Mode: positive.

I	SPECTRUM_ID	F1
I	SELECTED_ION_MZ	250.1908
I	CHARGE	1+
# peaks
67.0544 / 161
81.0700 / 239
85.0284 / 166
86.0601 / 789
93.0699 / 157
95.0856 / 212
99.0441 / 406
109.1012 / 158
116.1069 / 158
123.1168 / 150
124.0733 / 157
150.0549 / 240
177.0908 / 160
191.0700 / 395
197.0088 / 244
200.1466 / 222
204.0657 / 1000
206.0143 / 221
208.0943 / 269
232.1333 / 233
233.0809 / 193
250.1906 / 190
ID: Low-mass fragments fit 123.1168 C9H15+, 116.1069 C6H14NO+, 109.1012 C8H13+, 95.0856 C7H11+, 93.0699 C7H9+, 86.0601 C4H8NO+, 81.0700 C6H9+, 67.0544 C5H7+. Retention time: 1.4 min.

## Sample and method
Organism: Alternaria
Acquired on: Q Exactive
Sample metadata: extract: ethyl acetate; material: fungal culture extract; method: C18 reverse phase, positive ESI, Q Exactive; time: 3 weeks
Title: Chemical and Genetic Fungal Diversity
MassIVE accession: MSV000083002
